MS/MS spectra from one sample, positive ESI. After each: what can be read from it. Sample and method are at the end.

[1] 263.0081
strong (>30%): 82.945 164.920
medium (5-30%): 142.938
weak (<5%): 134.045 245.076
Likely inorganic or metal-containing ion. Observed at 0.7 min.

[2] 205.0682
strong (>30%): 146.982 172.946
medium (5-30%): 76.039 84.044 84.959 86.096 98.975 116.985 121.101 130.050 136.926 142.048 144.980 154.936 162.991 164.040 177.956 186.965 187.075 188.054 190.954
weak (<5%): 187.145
Unassigned. Observed at 0.7 min.

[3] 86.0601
strong (>30%): 86.060 [C4H8NO+ precursor]
medium (5-30%): 69.034 [C4H5O+ (loss of NH3)] 71.073
weak (<5%): 56.050 [C3H6N+ (loss of CH2O)] 57.033 [C3H5O+ (loss of CH3N)] 58.065 [C3H8N+ (loss of CO)] 68.050 [C4H6N+ (loss of H2O)]
Best ion formula, uncertain: C4H8NO+. Observed at 0.7 min.
Chance of each structure for C4H9NO2 [M+H-H2O]+: gamma-Aminobutyric acid, NCCCC(=O)O (30%); none of these (70%)

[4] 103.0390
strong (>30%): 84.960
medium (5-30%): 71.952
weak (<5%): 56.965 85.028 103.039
Likely formula C4H6O3 ([M+H]+, ion C4H7O3+). Some main peaks are unassigned, so the spectrum may be mixed. Observed at 0.7 min.

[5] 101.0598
strong (>30%): 55.054 [C4H7+ (loss of CH2O2)] 59.049 [C3H7O+ (loss of C2H2O)] 83.049 [C5H7O+ (loss of H2O)] 84.044 101.059 [C5H9O2+ precursor]
medium (5-30%): 55.018 [C3H3O+ (loss of C2H6O)] 56.050 57.070 [C4H9+ (loss of CO2)] 58.065 60.044 73.028 [C3H5O2+ (loss of C2H4)] 74.023 74.060 75.912 78.932 85.028 [C4H5O2+ (loss of CH4)] 98.983 99.001
Tentatively 5-valerolactone, O=C1CCCCO1 or a related isomer (C5H8O2, [M+H]+). Observed at 0.7 min.
Chance of each structure for C5H8O2 [M+H]+: 5-valerolactone, O=C1CCCCO1 (27%); Gamma-Valerolactone, CC1CCC(=O)O1 (6%); 4-pentenoic acid, C=CCCC(=O)O (4%); none of these (63%)

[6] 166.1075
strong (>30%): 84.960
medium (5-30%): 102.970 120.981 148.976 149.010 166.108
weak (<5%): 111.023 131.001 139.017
Best ion formula, uncertain: C6H16NO4+. This ion alone may not settle the call. Some main peaks are unassigned, so the spectrum may be mixed. Observed at 0.7 min.

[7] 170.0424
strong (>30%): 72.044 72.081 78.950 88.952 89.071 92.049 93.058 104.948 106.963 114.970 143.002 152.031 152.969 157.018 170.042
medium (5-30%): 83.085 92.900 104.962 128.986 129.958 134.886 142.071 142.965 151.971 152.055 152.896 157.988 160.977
Best ion formula, uncertain: C5H9NNaO4+. Observed at 0.7 min.

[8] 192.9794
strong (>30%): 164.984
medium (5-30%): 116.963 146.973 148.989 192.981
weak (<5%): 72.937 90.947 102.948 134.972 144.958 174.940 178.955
Likely inorganic or metal-containing ion. Observed at 0.7 min.

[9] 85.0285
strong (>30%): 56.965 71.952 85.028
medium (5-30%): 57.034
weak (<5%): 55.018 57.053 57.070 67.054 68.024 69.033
Composition C4H5O2+; not identified further. Possibly formed in the source. Observed at 0.7 min.

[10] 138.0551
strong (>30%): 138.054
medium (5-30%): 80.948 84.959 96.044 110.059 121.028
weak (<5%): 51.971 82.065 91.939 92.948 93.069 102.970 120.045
Composition C7H8NO2+; not identified further. Observed at 0.7 min.

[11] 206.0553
strong (>30%): 146.982 [C2H5NaO4P+ (loss of C3H9N)] 206.053 [C5H14NNaO4P+ precursor]
medium (5-30%): 80.948 86.096 [C5H12N+ (loss of H2NaO4P)] 90.948 145.966 163.977 170.915 172.952 177.957 187.915 188.921 189.012 191.971
weak (<5%): 72.937 92.054 98.984 108.958 116.053 164.984 188.883 188.959
Tentatively Phosphocholine, C[N+](C)(C)CCOP(=O)([O-])O or a related isomer (C5H14NO4P, [M+Na]+). Observed at 0.7 min.
Chance of each structure for C5H14NO4P [M+Na]+: Phosphocholine, C[N+](C)(C)CCOP(=O)([O-])O (47%); none of these (53%)

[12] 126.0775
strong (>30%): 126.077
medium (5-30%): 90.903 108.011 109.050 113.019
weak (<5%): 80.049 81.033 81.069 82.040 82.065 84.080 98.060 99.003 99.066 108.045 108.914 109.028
Likely formula C4H7N5 ([M+H]+, ion C4H8N5+). Observed at 0.7 min.

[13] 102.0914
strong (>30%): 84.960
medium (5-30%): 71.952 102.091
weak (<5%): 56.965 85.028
Best ion formula, uncertain: C5H12NO+. Some main peaks are unassigned, so the spectrum may be mixed. Observed at 0.7 min.

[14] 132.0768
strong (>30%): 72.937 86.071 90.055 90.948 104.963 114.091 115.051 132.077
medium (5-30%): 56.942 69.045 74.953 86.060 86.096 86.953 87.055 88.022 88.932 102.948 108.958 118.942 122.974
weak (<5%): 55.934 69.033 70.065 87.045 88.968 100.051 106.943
[M+H]+ of C4H9N3O2; best candidate, uncertain: Creatine, CN(CC(=O)O)C(=N)N. Observed at 0.7 min.

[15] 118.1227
strong (>30%): 100.112 [C6H14N+ (loss of H2O)] 118.123 [C6H16NO+ precursor]
medium (5-30%): 72.081 [C4H10N+ (loss of C2H6O)]
weak (<5%): 56.943 58.065 [C3H8N+ (loss of C3H8O)] 59.073 72.937 74.096 [C4H12N+ (loss of C2H4O)] 101.115
Likely N,N-Diethylethanolamine, CCN(CC)CCO (C6H15NO, [M+H]+). Observed at 0.7 min.
Chance of each structure for C6H15NO [M+H]+: N,N-Diethylethanolamine, CCN(CC)CCO (78%); none of these (22%)

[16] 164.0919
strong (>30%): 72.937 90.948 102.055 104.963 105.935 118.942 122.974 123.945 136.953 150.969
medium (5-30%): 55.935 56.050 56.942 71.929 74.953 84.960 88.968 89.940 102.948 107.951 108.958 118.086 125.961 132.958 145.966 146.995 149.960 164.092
Likely inorganic or metal-containing ion. Observed at 0.7 min.

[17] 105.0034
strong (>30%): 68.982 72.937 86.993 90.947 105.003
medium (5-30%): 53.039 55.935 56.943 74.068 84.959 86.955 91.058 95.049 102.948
Neutral losses: H2O to 86.993, 2 H2O to 68.982. Observed at 0.7 min.

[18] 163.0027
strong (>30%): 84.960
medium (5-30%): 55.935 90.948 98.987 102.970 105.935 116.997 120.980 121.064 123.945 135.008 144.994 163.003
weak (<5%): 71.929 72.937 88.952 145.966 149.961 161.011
Likely inorganic or metal-containing ion. Observed at 0.8 min.

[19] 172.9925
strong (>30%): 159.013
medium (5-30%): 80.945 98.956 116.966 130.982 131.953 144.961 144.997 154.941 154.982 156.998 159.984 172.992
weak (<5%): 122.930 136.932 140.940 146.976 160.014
Likely inorganic or metal-containing ion. Observed at 0.8 min.

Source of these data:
Source: Mus musculus
Mass spectrometer: Q Exactive HF
Study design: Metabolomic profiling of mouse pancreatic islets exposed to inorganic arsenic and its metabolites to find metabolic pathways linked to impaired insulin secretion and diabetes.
Material: pancreatic islets
Dataset: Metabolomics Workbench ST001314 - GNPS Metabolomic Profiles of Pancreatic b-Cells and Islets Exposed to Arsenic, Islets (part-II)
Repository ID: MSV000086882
